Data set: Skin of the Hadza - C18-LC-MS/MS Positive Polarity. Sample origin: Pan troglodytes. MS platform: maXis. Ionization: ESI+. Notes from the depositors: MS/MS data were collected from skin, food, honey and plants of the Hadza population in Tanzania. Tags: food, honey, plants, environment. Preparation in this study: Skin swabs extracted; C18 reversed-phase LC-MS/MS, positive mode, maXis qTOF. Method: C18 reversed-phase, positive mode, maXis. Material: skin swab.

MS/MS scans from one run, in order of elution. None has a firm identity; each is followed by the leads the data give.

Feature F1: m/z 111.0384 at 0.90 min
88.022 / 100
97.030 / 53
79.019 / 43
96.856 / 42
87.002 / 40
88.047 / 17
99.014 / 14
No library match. No confident formula.

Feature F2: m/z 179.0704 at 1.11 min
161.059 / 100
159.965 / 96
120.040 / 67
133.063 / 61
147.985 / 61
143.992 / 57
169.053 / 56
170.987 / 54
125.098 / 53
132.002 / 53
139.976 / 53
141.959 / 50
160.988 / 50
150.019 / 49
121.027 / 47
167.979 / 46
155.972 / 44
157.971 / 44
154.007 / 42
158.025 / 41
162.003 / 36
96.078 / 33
Tentative composition C10H11O3+. Some main peaks are unassigned, so the spectrum may be mixed.

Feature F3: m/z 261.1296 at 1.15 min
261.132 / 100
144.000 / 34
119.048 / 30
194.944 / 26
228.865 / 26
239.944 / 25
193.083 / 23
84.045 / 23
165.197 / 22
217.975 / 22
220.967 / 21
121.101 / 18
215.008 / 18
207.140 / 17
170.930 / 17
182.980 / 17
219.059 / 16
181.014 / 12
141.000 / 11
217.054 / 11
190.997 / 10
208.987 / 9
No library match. No confident formula. Low-mass fragments fit 121.101 C9H13+, 84.045 C4H6NO+.

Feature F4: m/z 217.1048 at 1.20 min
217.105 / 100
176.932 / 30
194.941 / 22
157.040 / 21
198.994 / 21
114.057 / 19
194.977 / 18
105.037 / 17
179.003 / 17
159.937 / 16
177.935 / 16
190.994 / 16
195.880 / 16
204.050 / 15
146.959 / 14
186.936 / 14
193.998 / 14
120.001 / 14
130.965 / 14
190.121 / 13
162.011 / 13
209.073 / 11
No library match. No confident formula.

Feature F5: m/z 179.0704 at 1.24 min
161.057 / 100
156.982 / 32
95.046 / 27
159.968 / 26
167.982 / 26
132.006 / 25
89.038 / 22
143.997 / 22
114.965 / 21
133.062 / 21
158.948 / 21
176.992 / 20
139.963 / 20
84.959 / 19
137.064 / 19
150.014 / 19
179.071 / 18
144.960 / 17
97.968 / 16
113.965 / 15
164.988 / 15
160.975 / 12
Likely formula C10H10O3 ([M+H]+, ion C10H11O3+). Some main peaks are unassigned, so the spectrum may be mixed.

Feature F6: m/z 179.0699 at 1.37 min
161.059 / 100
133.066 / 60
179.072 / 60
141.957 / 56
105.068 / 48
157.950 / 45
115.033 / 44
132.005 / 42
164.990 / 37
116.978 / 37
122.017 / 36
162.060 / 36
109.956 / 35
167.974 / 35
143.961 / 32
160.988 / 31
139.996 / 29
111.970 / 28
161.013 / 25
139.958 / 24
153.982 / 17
Likely formula C10H10O3 ([M+H]+, ion C10H11O3+). Some main peaks are unassigned, so the spectrum may be mixed.

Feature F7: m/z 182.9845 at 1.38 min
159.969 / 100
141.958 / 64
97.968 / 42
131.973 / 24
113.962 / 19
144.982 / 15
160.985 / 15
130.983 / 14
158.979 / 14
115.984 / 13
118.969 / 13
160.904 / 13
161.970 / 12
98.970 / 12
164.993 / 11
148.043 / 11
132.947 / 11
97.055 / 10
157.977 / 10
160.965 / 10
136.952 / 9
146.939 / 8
Likely inorganic or metal-containing ion. This scan alone may not settle the call. (p = 0.75)

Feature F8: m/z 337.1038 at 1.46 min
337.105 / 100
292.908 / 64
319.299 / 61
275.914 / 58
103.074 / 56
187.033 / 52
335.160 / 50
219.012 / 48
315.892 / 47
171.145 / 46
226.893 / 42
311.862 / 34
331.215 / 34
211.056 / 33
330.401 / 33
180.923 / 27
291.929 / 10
Tentative composition C18H18NaO5+. This ion alone may not settle the call. Some main peaks are unassigned, so the spectrum may be mixed.

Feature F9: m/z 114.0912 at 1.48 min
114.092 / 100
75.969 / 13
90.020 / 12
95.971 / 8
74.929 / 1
Tentative composition C6H12NO+.

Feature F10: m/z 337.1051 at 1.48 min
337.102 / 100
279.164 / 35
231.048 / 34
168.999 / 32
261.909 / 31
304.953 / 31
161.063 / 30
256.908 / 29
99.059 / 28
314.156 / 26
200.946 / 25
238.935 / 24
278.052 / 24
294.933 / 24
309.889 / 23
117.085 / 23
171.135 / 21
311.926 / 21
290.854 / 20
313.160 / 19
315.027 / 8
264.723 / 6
Tentative composition C18H18NaO5+. This ion alone may not settle the call. Some main peaks are unassigned, so the spectrum may be mixed.

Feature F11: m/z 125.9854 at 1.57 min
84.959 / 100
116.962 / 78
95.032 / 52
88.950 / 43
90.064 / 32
Likely inorganic or metal-containing ion. This scan alone may not settle the call. (p = 0.68)

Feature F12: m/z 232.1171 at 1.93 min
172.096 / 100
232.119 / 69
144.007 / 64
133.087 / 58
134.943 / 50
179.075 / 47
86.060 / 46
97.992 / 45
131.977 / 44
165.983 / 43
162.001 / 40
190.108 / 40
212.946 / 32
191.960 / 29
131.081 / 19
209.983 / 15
Tentative composition C10H18NO5+. This scan alone may not settle the call.

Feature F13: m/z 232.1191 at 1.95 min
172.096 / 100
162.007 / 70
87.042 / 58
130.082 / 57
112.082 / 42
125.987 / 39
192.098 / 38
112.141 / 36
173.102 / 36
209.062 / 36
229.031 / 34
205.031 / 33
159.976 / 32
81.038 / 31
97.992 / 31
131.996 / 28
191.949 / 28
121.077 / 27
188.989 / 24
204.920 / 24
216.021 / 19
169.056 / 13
Tentative composition C10H18NO5+. This scan alone may not settle the call. Some main peaks are unassigned, so the spectrum may be mixed.

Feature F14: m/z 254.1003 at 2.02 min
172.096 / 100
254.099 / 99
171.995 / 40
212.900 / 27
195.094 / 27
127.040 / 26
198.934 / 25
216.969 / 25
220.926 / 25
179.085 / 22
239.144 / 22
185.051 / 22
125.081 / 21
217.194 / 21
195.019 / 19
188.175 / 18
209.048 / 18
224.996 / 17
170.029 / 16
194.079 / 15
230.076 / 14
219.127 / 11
Tentative composition C10H17NNaO5+. This ion alone may not settle the call. Some main peaks are unassigned, so the spectrum may be mixed.

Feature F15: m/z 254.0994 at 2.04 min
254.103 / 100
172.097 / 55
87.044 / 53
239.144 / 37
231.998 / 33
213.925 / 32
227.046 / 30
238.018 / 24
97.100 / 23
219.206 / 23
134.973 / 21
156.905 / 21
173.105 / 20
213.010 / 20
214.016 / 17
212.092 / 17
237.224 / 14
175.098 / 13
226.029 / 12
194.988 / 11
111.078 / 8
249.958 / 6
Tentative composition C10H17NNaO5+. This ion alone may not settle the call.

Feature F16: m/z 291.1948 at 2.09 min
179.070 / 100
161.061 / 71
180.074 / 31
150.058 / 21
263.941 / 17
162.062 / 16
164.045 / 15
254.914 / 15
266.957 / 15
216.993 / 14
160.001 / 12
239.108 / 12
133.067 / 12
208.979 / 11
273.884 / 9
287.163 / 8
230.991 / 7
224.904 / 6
Tentatively Octinoxate, CCCCC(CC)COC(=O)C=Cc1ccc(OC)cc1 or a related isomer (C18H26O3, [M+H]+). Some main peaks are unassigned, so the spectrum may be mixed.

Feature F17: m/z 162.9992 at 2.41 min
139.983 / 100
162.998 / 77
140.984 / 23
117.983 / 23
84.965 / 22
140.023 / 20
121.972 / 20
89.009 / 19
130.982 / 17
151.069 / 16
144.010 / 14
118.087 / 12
Likely inorganic or metal-containing ion. This scan alone may not settle the call. (p = 0.70)

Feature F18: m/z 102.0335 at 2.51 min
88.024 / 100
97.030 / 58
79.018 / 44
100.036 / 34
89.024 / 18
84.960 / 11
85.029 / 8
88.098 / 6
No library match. No confident formula. Low-mass fragments fit 85.029 C4H5O2+.

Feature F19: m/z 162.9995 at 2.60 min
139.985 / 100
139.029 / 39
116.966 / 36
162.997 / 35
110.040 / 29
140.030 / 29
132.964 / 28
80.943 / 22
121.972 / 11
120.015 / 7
Likely inorganic or metal-containing ion. This scan alone may not settle the call. (p = 0.66)

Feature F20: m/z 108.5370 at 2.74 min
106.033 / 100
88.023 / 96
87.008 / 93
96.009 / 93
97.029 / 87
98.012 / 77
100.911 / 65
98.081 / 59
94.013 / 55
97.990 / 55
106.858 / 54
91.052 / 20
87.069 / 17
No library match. No confident formula.

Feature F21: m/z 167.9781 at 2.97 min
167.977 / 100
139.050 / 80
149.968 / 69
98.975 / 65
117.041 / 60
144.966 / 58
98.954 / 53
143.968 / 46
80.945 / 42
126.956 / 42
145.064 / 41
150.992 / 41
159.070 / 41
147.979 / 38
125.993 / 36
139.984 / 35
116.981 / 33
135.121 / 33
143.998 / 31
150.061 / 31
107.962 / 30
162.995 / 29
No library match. No confident formula. Neutral losses: H2O to 149.968, CO to 139.984.

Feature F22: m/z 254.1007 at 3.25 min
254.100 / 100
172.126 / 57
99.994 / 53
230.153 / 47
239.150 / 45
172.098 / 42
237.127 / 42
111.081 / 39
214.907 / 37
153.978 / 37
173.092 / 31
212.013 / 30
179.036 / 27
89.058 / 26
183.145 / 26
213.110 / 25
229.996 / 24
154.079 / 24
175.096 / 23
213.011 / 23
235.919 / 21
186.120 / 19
Tentative composition C10H17NNaO5+. This ion alone may not settle the call. Some main peaks are unassigned, so the spectrum may be mixed.
